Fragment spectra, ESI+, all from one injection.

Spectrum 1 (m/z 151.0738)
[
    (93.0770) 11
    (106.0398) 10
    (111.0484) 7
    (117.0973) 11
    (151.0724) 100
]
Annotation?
Tentative composition C7H12NaO2+. Another ion of the same compound would help confirm this. Retention time: 1.7 min.

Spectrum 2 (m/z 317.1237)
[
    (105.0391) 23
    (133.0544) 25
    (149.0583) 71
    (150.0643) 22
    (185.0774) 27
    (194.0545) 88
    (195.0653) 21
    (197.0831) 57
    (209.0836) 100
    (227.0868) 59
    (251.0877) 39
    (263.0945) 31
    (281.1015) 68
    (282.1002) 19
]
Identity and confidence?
Tentative composition C14H21O8+. May be an in-source fragment. Much of the strong signal is not assigned to this ion. Retention time: 2.2 min.

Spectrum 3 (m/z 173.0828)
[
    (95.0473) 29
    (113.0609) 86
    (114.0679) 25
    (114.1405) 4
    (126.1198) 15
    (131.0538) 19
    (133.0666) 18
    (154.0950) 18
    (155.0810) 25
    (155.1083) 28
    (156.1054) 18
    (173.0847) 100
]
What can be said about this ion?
Precursor loses C2H4O2 to 113.0609. No confident formula. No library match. Retention time: 2.5 min.

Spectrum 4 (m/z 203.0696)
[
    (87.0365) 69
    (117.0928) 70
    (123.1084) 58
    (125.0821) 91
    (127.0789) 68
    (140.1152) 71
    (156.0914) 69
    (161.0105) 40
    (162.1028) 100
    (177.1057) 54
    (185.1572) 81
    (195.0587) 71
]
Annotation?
Tentative composition C10H12NaO3+. Another ion of the same compound would help confirm this. Much of the strong signal is not assigned to this ion. Retention time: 3.4 min.

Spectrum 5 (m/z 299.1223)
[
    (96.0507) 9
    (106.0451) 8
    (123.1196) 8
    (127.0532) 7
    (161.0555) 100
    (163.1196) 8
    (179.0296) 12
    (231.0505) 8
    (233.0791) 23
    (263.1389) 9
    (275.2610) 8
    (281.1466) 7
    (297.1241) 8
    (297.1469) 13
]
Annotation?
No confident formula. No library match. Retention time: 3.4 min.

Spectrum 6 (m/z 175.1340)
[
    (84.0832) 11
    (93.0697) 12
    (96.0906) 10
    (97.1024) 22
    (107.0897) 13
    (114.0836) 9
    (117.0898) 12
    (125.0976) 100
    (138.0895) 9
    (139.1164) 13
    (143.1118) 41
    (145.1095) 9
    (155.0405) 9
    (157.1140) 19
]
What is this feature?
C9H19O3+; most likely C9H18O3 as [M+H]+. No structure assigned. A better scan would help confirm this. Retention time: 3.5 min.
Assigned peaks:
125.0976 = C8H13O+ loss of CH6O2
117.0898 = C6H13O2+ loss of C3H6O
97.1024 = C7H13+ loss of C2H6O3
93.0697 = C7H9+ loss of C2H10O3

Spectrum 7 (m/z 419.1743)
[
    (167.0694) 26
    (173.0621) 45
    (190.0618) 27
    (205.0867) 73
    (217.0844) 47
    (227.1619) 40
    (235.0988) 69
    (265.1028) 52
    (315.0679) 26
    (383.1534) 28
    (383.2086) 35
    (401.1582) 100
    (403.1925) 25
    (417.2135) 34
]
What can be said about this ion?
Precursor loses 2 H2O to 383.1534. No confident formula. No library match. Retention time: 3.6 min.

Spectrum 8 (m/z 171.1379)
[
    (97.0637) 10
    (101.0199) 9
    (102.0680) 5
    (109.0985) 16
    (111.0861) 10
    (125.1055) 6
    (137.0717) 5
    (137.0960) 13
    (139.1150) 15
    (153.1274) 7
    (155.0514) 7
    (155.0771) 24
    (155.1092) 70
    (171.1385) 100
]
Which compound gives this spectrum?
Tentative composition C10H19O2+. Much of the strong signal is not assigned to this ion. Retention time: 4.3 min.

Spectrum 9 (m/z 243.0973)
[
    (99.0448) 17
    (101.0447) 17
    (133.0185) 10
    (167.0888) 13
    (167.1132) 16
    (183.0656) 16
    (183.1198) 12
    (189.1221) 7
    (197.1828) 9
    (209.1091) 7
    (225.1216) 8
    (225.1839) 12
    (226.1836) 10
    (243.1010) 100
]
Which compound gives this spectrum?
The ion is C13H16NaO3+. Another ion of the same compound would help confirm this. Retention time: 5.2 min.

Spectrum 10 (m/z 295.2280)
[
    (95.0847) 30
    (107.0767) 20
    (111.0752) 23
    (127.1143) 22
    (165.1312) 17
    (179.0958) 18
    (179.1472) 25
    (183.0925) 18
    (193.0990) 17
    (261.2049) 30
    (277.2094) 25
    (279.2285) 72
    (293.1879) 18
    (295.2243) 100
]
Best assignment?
The ion is C18H31O3+. A better scan would help confirm this. Much of the strong signal is not assigned to this ion. Retention time: 5.3 min.

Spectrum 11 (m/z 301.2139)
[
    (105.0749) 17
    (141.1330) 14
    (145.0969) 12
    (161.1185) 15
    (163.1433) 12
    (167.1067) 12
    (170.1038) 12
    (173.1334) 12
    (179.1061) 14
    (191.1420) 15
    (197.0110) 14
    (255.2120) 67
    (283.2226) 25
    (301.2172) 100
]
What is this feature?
Tentative composition C20H29O2+. Retention time: 5.5 min.

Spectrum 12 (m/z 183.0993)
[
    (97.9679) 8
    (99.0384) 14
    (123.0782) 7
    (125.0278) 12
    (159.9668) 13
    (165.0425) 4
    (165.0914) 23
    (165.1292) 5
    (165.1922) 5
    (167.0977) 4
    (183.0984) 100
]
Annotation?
Precursor loses C2H4O2 to 123.0782. No confident formula. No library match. Retention time: 5.5 min.

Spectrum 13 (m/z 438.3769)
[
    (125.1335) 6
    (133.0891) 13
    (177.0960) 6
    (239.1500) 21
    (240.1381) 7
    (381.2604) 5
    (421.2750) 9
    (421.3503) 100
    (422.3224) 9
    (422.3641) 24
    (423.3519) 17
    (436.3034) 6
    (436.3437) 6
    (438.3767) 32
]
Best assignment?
C23H52NO6+; most likely C23H48O6 as [M+NH4]+. No structure assigned. A better scan would help confirm this. Retention time: 6.6 min.
Possible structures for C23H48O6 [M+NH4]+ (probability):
2-[2-[2-[2-(2-tridecoxyethoxy)ethoxy]ethoxy]ethoxy]ethanol, CCCCCCCCCCCCCOCCOCCOCCOCCOCCO, p=0.10
CC(C)CCCCCCCCCCOCCOCCOCCOCCOCCO, p=0.03
none of these, p=0.87
Assigned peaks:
438.3767 = C23H52NO6+ precursor
421.3503 = C23H49O6+ loss of NH3
239.1500 = C10H23O6+ loss of C13H29N
125.1335 = C9H17+

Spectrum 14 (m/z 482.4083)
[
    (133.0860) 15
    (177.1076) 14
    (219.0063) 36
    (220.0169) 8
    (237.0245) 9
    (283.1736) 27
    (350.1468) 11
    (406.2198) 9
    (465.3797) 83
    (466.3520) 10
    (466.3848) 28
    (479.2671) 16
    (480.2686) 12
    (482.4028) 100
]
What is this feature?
Tentative composition C25H56NO7+. A better scan would help confirm this. Retention time: 6.7 min.

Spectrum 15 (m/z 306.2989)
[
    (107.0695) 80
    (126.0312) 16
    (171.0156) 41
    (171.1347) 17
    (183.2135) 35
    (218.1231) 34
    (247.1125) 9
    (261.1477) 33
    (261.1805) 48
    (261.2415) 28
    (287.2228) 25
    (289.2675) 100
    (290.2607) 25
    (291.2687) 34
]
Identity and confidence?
Precursor loses C2H7N to 261.2415. Fragments with one fitting formula: 107.0695 C4H11O3+. No confident formula. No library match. Retention time: 6.9 min.

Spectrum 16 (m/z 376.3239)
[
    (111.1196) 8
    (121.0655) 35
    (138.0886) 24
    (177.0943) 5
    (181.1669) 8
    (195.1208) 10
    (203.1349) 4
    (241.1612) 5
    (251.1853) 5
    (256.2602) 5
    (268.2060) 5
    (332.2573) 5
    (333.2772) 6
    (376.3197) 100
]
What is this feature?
The ion is C24H42NO2+. A better scan would help confirm this. Retention time: 7.3 min.

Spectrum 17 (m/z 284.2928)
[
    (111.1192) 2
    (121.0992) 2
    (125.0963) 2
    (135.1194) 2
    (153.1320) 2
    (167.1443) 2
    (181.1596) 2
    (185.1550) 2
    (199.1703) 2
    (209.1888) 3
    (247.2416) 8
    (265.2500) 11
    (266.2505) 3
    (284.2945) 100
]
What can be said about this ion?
No confident formula. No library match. Retention time: 7.7 min.

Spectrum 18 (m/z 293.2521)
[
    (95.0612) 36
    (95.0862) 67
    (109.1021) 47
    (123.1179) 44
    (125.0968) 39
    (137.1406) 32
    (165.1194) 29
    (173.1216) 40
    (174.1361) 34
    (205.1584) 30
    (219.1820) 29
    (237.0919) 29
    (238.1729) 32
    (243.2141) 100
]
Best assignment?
No confident formula. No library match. Retention time: 7.8 min.

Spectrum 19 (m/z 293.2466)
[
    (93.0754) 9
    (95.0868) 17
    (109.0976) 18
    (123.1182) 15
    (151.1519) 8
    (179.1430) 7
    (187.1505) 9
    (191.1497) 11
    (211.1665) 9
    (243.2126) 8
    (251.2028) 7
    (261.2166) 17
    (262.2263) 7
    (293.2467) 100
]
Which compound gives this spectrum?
Tentative composition C19H33O2+. Retention time: 7.8 min.

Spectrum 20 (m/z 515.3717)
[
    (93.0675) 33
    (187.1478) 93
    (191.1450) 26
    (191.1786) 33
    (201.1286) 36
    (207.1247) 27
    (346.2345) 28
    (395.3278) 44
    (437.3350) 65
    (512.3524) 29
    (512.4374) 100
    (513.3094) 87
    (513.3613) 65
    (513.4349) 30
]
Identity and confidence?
Tentative composition C32H51O5+. Retention time: 7.9 min.

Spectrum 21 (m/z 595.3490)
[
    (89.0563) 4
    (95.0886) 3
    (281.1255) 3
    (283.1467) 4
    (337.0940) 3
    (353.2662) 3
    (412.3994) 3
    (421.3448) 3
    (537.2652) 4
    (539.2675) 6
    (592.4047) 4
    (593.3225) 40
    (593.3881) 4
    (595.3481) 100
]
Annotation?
Tentative composition C30H52NaO10+. Another ion of the same compound would help confirm this. Retention time: 8.0 min.

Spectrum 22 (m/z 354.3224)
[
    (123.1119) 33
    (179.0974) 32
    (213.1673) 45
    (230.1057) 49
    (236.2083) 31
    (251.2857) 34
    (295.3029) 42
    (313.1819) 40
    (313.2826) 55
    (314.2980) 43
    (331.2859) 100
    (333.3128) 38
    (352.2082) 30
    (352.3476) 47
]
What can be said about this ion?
No confident formula. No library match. Retention time: 8.0 min.

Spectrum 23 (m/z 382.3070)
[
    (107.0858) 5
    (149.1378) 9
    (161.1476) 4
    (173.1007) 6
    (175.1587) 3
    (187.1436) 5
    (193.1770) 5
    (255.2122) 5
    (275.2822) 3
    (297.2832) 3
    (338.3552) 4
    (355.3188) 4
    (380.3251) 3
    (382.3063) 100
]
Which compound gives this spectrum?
The ion is C24H41NNaO+. Another ion of the same compound would help confirm this. Retention time: 8.1 min.

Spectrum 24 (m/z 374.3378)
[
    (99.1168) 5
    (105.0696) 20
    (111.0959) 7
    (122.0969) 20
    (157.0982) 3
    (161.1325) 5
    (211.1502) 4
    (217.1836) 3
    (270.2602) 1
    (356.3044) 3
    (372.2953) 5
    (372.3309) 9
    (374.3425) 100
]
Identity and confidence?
Fragments with one fitting formula: 122.0969 C8H12N+, 99.1168 C7H15+. No confident formula. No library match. Retention time: 8.3 min.

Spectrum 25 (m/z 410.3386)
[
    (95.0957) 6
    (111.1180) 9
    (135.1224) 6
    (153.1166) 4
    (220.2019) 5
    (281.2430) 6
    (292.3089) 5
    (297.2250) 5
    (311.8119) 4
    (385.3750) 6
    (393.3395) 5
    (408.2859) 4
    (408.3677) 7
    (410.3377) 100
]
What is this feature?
Tentative composition C26H45NNaO+. Another ion of the same compound would help confirm this. Retention time: 8.6 min.

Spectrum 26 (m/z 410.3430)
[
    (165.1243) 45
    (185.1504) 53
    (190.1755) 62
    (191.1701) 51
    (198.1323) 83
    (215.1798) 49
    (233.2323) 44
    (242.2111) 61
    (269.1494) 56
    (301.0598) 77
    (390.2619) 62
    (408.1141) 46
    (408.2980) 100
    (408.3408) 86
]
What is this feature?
Tentative composition C26H45NNaO+. Another ion of the same compound would help confirm this. Retention time: 8.6 min.

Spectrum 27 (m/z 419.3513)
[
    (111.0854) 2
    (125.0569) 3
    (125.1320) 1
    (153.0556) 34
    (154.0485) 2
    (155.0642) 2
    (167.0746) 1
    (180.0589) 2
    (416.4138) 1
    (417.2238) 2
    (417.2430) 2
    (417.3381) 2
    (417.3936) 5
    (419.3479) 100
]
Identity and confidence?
Tentative composition C27H47O3+. Retention time: 9.0 min.
Possible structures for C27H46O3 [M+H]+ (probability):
methyl 4-nonadecoxybenzoate, CCCCCCCCCCCCCCCCCCCOc1ccc(C(=O)OC)cc1, p=0.13
none of these, p=0.87
Assigned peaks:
419.3479 = C27H47O3+ precursor
153.0556 = C8H9O3+
125.1320 = C9H17+

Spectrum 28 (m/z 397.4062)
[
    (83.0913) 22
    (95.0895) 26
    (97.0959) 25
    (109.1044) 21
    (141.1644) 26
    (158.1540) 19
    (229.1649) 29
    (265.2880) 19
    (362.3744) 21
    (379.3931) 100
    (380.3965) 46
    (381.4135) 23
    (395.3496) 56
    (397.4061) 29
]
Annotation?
Fragments with one fitting formula: 141.1644 C10H21+. No confident formula. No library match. Retention time: 9.0 min.

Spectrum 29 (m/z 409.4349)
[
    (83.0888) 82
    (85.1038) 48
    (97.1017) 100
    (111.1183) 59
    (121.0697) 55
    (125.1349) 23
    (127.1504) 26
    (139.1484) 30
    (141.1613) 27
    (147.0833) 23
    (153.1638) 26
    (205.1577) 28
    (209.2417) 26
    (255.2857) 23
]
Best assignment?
Fragments with one fitting formula: 153.1638 C11H21+, 139.1484 C10H19+, 111.1183 C8H15+, 97.1017 C7H13+. No confident formula. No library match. Retention time: 9.4 min.

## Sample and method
Source given for the study: environmental samples
MS platform: maXis
Treatment: cadaver decomposition
Setting: semi-arid steppe facility
Material: soil swab near human cadaver
Method: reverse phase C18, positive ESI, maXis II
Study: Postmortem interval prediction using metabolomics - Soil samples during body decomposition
